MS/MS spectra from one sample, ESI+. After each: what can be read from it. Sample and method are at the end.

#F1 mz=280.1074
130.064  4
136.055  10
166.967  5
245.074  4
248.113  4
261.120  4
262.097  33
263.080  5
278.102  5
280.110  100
Neutral losses: NH3 to 263.080. Formula candidates: C14H15N3NaO2+ 0.08. Retention time: 163 s.

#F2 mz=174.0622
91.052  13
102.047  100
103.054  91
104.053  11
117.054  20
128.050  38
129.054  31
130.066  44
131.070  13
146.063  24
Fragments with one fitting formula: 117.054 C5H9O3+. Retention time: 171 s.

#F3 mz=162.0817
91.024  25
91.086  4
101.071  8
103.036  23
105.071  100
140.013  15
Fragments with one fitting formula: 105.071 C8H9+, 101.071 C4H9N2O+. Retention time: 173 s.

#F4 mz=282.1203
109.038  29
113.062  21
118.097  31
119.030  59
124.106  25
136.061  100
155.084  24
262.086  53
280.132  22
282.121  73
Neutral losses: C6H10O4 to 136.061. Fragments with one fitting formula: 118.097 C4H12N3O+. Retention time: 185 s.

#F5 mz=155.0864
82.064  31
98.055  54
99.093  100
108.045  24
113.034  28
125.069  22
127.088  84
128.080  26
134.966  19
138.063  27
No confident match or formula. Retention time: 191 s.

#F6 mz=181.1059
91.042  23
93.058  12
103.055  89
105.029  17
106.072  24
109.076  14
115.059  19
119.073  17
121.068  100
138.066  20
Neutral losses: C2H5NO2 to 106.072. Retention time: 196 s.

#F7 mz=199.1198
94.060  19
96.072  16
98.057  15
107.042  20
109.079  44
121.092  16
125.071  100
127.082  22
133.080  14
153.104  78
Unassigned. Retention time: 214 s.

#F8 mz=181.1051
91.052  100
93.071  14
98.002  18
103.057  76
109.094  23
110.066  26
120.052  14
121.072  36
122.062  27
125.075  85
Neutral losses: C6H6 to 103.057. Fragments with one fitting formula: 93.071 C7H9+. Retention time: 217 s.

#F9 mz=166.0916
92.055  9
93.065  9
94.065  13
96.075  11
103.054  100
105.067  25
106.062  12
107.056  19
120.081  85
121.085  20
Unknown. Retention time: 223 s.

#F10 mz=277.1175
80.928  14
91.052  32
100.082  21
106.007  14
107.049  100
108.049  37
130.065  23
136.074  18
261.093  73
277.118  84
Fragments with one fitting formula: 130.065 C9H8N+. Possible markers: 130.065 (indole methylene). Retention time: 248 s.

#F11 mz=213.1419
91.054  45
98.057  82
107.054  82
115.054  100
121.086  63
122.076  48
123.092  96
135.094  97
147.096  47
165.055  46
Neutral losses: C6H6 to 135.094, C3H9NO2 to 122.076. Fragments with one fitting formula: 123.092 C7H11N2+. Retention time: 266 s.

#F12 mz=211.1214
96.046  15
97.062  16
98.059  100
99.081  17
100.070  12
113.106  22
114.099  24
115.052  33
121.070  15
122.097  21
Fragments with one fitting formula: 122.097 C8H12N+, 96.046 C5H6NO+. Retention time: 269 s.

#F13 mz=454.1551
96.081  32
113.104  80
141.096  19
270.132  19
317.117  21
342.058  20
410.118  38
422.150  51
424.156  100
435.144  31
Fragments with one fitting formula: 96.081 C6H10N+. Retention time: 270 s.

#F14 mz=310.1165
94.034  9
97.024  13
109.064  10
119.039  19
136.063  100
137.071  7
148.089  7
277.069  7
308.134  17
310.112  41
Ion C12H16N5O5+, likely [M+H]+ of C12H15N5O5; structure open. Class: Purine nucleosides. Retention time: 277 s.
Fragment ions: 109.064: C7H9O+; 136.063: C7H8N2O+•; 137.071: C7H9N2O+; 310.112: C12H16N5O5+ precursor
Structure candidates for C12H15N5O5 [M+H]+, most likely first: CC(=O)OCC1OC(n2cnc3c(N)ncnc32)C(O)C1O, p=0.31; CC(=O)OC1C(O)C(CO)OC1n1cnc2c(N)ncnc21, p=0.11; CCOC(=O)C1OC(n2cnc3c(N)ncnc32)C(O)C1O, p=0.07; Nc1ncnc2c1ncn2C1OC(CO)C(CC(=O)O)C1O, p=0.05; Nc1ncnc2c1ncn2C1OC(CCC(=O)O)C(O)C1O, p=0.03; something else, p=0.43

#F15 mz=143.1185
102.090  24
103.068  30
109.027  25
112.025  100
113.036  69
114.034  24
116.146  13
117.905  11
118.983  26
Ion formula probably C7H15N2O+. A better scan would help confirm this. Some main peaks are unassigned, so the spectrum may be mixed. Retention time: 290 s.

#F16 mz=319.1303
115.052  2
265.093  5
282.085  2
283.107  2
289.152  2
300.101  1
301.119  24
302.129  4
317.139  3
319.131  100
Formula candidates: C16H19N2O5+ 0.51. If right, neutral C16H18N2O5, [M+H]+. Under C16H19N2O5+: fragment formulas: 301.119 C16H17N2O4+, 283.107 C16H15N2O3+. Retention time: 309 s.

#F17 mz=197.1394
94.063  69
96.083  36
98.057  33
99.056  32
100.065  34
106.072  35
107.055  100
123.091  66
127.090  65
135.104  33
Fragments with one fitting formula: 99.056 C4H7N2O+. Retention time: 325 s.

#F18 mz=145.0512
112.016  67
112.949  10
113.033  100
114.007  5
Ion formula probably C6H9O4+. Some main peaks are unassigned, so the spectrum may be mixed. Retention time: 327 s.

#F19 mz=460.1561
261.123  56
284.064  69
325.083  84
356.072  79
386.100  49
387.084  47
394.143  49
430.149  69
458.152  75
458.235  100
No annotation. Retention time: 332 s.

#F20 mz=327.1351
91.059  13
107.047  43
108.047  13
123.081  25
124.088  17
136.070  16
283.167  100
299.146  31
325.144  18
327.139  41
Not annotated. Retention time: 339 s.

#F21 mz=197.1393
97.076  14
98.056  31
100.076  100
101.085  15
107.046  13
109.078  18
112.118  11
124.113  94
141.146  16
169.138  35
Fragments with one fitting formula: 124.113 C8H14N+, 97.076 C5H9N2+. Retention time: 346 s.

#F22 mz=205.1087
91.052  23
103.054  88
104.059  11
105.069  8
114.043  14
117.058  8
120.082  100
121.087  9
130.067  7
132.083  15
Fragments with one fitting formula: 120.082 C8H10N+. Possible markers: 120.082 (phenylalanine immonium). Retention time: 355 s.

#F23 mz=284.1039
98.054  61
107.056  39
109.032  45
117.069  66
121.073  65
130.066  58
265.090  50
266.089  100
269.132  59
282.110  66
Fragments with one fitting formula: 130.066 C9H8N+. Possible markers: 130.066 (indole methylene). Retention time: 358 s.

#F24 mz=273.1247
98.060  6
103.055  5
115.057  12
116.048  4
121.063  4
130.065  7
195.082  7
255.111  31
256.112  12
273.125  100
Neutral losses: H2O to 255.111. Fragments with one fitting formula: 130.065 C9H8N+, 103.055 C8H7+. Possible markers: 130.065 (indole methylene). Retention time: 362 s.

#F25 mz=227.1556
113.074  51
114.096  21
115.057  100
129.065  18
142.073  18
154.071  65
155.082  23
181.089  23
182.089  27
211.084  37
Ion formula probably C15H19N2+. Some main peaks are unassigned, so the spectrum may be mixed. Retention time: 363 s.

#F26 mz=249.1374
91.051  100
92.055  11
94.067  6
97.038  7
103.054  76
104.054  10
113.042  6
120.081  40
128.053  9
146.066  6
Fragments with one fitting formula: 120.081 C8H10N+, 103.054 C8H7+. Possible markers: 120.081 (phenylalanine immonium). Formula candidates: C12H17N4O2+ 0.23. Retention time: 365 s.

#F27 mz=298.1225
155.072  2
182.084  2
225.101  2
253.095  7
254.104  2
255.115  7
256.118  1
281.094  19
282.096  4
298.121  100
Neutral losses: NH3 to 281.094, HNCO to 255.115. Retention time: 367 s.

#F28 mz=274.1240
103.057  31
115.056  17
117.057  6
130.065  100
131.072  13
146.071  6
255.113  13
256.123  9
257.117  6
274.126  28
Fragments with one fitting formula: 130.065 C9H8N+. Possible markers: 130.065 (indole methylene). Formula candidates: C11H20N3O3S+ 0.13. Retention time: 375 s.

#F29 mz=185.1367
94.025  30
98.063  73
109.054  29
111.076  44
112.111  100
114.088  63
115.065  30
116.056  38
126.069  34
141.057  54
Not annotated. Retention time: 381 s.

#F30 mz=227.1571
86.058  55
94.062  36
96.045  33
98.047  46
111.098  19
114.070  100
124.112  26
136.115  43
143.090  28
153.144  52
Fragments with one fitting formula: 124.112 C8H14N+. Retention time: 384 s.

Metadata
MS platform: micrOTOF-Q II
Preparation in this study: Cultivation in A1 liquid medium, ethyl acetate extraction, LC-MS on micrOTOF-Q II.
Run details: run type: medium control; material: culture extract; extract: ethyl acetate; medium: A1 liquid medium
Study: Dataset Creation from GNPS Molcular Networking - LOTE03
